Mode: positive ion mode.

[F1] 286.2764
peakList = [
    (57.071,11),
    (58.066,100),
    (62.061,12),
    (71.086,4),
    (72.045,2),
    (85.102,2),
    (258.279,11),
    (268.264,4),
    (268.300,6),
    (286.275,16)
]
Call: Low-mass fragments fit 62.061 C2H8NO+, 58.066 C3H8N+, 57.071 C4H9+. No confident formula. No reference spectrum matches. The spectrum may be mixed. Eluted at 1.4 min. Collision energy 40.

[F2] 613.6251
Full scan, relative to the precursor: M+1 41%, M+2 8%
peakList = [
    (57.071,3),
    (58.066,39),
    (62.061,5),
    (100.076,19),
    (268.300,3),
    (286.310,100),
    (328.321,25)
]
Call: Low-mass fragments fit 100.076 C5H10NO+, 58.066 C3H8N+. No confident formula. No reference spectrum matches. Eluted at 1.4 min. Collision energy 40.

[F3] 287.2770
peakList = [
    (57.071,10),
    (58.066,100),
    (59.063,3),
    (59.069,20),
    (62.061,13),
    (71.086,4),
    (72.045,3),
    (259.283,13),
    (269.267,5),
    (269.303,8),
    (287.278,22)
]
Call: Low-mass fragments fit 62.061 C2H8NO+, 58.066 C3H8N+, 57.071 C4H9+. No confident formula. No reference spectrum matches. The spectrum may be mixed. Eluted at 1.4 min. Collision energy 40.

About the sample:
Species: Mus musculus
Acquired on: Thermo Q Exactive Plus Orbitrap
Sample: material: heart; time: 8 weeks post-surgery; method: positive ion mode, reversed phase C18; treatment: sham surgery (control); genotype: Fgf21 floxed control (wild type)
Data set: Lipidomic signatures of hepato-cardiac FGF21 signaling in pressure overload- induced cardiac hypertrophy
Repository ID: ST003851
